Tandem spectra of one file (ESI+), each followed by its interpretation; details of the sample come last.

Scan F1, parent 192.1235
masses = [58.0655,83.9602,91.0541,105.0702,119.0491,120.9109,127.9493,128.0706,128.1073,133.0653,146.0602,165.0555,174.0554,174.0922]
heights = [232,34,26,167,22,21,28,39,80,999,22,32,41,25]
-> Best ion formula, uncertain: C8H18NO4+. The call may need more than this one scan. RT = 8.9 min

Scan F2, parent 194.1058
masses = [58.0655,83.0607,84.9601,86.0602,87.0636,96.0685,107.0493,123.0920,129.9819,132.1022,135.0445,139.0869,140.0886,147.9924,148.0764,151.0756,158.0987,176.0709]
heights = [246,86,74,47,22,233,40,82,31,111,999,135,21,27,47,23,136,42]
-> Small ions: 139.0869 C7H11N2O+, 123.0920 C7H11N2+, 83.0607 C4H7N2+, 58.0655 C3H8N+. Formula: undetermined. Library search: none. RT = 8.9 min

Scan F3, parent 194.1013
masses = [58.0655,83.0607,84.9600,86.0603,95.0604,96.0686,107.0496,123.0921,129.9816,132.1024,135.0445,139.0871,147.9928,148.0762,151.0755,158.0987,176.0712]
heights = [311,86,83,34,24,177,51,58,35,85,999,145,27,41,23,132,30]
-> Small ions: 132.1024 C6H14NO2+, 83.0607 C4H7N2+, 58.0655 C3H8N+. Formula: undetermined. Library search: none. RT = 9.0 min

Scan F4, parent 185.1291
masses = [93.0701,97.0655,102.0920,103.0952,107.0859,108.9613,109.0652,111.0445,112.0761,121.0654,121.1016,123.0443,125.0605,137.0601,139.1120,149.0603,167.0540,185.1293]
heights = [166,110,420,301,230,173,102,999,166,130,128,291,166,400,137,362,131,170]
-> Best ion formula, uncertain: C9H17N2O2+. (p = 0.89). RT = 9.0 min.
Assigned peaks: 93.0701 C7H9+ (loss of C2H8N2O2) | 97.0655 C6H9O+ (loss of C3H8N2O) | 102.0920 C5H12NO+ (loss of C4H5NO) | 107.0859 C8H11+ (loss of CH6N2O2) | 109.0652 C7H9O+ (loss of C2H8N2O) | 111.0445 C6H7O2+ (loss of C3H10N2) | 112.0761 C6H10NO+ (loss of C3H7NO) | 121.0654 C8H9O+ (loss of CH8N2O) | 125.0605 C7H9O2+ (loss of C2H8N2) | 185.1293 C9H17N2O2+ (precursor)

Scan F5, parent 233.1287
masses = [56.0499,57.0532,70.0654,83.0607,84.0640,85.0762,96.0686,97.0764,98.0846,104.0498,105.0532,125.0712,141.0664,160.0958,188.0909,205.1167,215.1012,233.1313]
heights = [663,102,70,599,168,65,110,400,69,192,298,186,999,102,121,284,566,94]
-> Small ions: 141.0664 C6H9N2O2+, 125.0712 C6H9N2O+, 104.0498 C7H6N+, 97.0764 C5H9N2+, 85.0762 C4H9N2+, 83.0607 C4H7N2+, 70.0654 C4H8N+, 56.0499 C3H6N+. Formula candidates: C13H17N2O2+, score 0.15. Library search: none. RT = 9.0 min

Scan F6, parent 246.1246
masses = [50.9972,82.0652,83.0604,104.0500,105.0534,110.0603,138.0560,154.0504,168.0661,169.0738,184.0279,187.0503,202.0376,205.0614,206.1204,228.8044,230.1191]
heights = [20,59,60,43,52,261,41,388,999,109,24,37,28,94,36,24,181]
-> The ion is C13H16N3O2+. This scan alone may not settle the call. Much of the strong signal is not assigned to this ion. RT = 9.0 min

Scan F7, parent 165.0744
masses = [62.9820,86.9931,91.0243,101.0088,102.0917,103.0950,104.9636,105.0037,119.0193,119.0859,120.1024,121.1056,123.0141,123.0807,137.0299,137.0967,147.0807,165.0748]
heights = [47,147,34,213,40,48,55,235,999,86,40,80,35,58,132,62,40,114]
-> Small ions: 119.0859 C9H11+. Formula: undetermined. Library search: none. RT = 9.0 min

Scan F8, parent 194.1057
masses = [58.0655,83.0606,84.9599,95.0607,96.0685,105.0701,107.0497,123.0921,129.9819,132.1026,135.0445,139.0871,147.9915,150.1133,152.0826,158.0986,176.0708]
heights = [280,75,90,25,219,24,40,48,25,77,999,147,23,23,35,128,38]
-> Small ions: 139.0871 C7H11N2O+, 83.0606 C4H7N2+, 58.0655 C3H8N+. Formula: undetermined. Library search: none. RT = 9.0 min

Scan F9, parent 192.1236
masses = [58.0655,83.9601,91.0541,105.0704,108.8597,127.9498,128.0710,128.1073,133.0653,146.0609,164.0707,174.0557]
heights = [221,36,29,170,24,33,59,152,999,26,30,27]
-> Best ion formula, uncertain: C8H18NO4+. The call may need more than this one scan. RT = 9.0 min

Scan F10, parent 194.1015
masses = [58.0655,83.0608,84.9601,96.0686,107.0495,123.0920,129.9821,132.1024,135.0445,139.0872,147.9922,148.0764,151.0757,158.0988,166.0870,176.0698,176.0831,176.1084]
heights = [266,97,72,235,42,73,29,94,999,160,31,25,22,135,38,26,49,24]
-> Small ions: 132.1024 C6H14NO2+, 83.0608 C4H7N2+, 58.0655 C3H8N+. Formula: undetermined. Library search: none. RT = 9.0 min

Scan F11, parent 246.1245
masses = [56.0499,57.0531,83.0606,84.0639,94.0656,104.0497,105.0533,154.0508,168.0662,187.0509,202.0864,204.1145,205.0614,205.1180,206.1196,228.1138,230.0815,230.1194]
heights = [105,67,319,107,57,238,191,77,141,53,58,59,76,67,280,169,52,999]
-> The ion is C13H16N3O2+. Much of the strong signal is not assigned to this ion. RT = 9.1 min

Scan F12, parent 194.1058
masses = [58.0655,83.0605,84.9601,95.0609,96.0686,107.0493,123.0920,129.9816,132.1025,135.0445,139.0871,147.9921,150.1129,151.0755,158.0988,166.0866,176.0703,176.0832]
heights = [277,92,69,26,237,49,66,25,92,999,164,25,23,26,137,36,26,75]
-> Small ions: 139.0871 C7H11N2O+, 123.0920 C7H11N2+, 58.0655 C3H8N+. Formula: undetermined. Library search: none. RT = 9.1 min

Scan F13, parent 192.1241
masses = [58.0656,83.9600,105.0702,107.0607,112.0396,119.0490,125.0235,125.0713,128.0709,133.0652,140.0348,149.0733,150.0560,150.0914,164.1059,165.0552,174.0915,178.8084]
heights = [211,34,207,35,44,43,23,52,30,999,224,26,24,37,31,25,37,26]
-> Small ions: 58.0656 C3H8N+. Formula: undetermined. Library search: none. RT = 9.1 min

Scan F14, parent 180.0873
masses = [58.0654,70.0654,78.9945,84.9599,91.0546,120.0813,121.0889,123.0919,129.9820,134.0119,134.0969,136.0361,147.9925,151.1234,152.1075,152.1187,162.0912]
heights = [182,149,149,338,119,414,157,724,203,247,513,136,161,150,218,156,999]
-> Small ions: 70.0654 C4H8N+, 58.0654 C3H8N+. Formula: undetermined. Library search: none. RT = 9.1 min

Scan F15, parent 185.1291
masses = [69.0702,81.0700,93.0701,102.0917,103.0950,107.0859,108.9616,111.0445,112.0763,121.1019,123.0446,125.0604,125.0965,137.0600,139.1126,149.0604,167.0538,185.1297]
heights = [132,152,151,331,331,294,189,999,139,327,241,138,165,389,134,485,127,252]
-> Best ion formula, uncertain: C9H17N2O2+. (p = 0.89). RT = 9.1 min.
Assigned peaks: 69.0702 C5H9+ (loss of C4H8N2O2) | 81.0700 C6H9+ (loss of C3H8N2O2) | 93.0701 C7H9+ (loss of C2H8N2O2) | 102.0917 C5H12NO+ (loss of C4H5NO) | 107.0859 C8H11+ (loss of CH6N2O2) | 111.0445 C6H7O2+ (loss of C3H10N2) | 112.0763 C6H10NO+ (loss of C3H7NO) | 125.0604 C7H9O2+ (loss of C2H8N2) | 125.0965 C8H13O+ (loss of CH4N2O) | 185.1297 C9H17N2O2+ (precursor)

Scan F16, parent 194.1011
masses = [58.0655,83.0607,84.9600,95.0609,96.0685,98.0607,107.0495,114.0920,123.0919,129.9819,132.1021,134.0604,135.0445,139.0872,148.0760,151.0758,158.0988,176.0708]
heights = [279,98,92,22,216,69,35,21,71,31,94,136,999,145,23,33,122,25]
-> Small ions: 132.1021 C6H14NO2+, 83.0607 C4H7N2+, 58.0655 C3H8N+. Formula: undetermined. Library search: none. RT = 9.1 min

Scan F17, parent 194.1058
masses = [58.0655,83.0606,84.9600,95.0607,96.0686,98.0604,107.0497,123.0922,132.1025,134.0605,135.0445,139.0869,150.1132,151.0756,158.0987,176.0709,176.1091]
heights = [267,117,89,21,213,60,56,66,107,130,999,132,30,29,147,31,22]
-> Small ions: 139.0869 C7H11N2O+, 123.0922 C7H11N2+, 83.0606 C4H7N2+, 58.0655 C3H8N+. Formula: undetermined. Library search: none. RT = 9.1 min

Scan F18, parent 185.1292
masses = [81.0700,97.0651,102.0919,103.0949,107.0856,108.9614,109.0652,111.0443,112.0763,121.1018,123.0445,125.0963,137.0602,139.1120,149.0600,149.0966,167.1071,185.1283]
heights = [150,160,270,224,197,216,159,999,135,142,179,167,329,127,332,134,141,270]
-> Best ion formula, uncertain: C9H17N2O2+. (p = 0.89). RT = 9.2 min.
Assigned peaks: 81.0700 C6H9+ (loss of C3H8N2O2) | 97.0651 C6H9O+ (loss of C3H8N2O) | 102.0919 C5H12NO+ (loss of C4H5NO) | 107.0856 C8H11+ (loss of CH6N2O2) | 109.0652 C7H9O+ (loss of C2H8N2O) | 111.0443 C6H7O2+ (loss of C3H10N2) | 112.0763 C6H10NO+ (loss of C3H7NO) | 125.0963 C8H13O+ (loss of CH4N2O) | 185.1283 C9H17N2O2+ (precursor)

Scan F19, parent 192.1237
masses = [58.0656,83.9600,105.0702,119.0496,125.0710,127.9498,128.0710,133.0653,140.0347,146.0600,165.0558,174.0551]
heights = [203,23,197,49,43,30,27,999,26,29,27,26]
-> Best ion formula, uncertain: C8H18NO4+. The call may need more than this one scan. RT = 9.2 min

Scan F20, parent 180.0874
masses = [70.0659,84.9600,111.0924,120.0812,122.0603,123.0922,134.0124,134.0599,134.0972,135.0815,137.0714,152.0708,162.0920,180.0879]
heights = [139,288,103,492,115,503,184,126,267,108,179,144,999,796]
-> Small ions: 137.0714 C7H9N2O+, 111.0924 C6H11N2+. Formula: undetermined. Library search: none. RT = 9.2 min

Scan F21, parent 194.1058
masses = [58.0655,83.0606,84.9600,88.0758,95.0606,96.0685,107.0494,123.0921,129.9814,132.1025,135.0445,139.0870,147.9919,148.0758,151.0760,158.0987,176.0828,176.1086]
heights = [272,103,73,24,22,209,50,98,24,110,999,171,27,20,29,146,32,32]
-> Small ions: 139.0870 C7H11N2O+, 123.0921 C7H11N2+, 83.0606 C4H7N2+, 58.0655 C3H8N+. Formula: undetermined. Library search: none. RT = 9.2 min

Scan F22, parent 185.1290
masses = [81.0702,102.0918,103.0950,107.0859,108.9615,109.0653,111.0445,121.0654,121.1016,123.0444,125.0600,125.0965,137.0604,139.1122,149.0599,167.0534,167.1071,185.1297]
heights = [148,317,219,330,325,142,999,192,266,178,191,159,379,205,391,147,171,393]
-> Best ion formula, uncertain: C9H17N2O2+. (p = 0.89). RT = 9.2 min.
Assigned peaks: 81.0702 C6H9+ (loss of C3H8N2O2) | 102.0918 C5H12NO+ (loss of C4H5NO) | 107.0859 C8H11+ (loss of CH6N2O2) | 109.0653 C7H9O+ (loss of C2H8N2O) | 111.0445 C6H7O2+ (loss of C3H10N2) | 121.0654 C8H9O+ (loss of CH8N2O) | 125.0600 C7H9O2+ (loss of C2H8N2) | 125.0965 C8H13O+ (loss of CH4N2O) | 185.1297 C9H17N2O2+ (precursor)

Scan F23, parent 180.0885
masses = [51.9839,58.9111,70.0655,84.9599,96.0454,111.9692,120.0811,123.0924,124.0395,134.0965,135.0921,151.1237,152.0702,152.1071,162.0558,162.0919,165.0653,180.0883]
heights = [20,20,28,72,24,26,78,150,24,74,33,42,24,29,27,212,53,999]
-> Best ion formula, uncertain: C7H10N5O+. The call may need more than this one scan. RT = 9.2 min

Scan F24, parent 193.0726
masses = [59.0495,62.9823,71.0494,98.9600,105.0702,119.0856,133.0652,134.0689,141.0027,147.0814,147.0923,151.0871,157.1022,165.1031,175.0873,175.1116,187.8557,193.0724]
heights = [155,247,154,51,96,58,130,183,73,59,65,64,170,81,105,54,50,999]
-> Small ions: 119.0856 C9H11+, 71.0494 C4H7O+, 59.0495 C3H7O+. Formula: undetermined. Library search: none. RT = 9.2 min

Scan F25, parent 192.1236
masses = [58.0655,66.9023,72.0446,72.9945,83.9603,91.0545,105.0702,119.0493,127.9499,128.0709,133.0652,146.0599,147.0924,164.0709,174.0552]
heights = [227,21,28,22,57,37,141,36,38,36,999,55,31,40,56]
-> Best ion formula, uncertain: C8H18NO4+. The call may need more than this one scan. RT = 9.2 min

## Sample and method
MS platform: Q Exactive
Preparation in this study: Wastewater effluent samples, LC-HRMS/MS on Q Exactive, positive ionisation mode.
Material: wastewater effluent
Method: positive mode LC-MS/MS Q Exactive
Project: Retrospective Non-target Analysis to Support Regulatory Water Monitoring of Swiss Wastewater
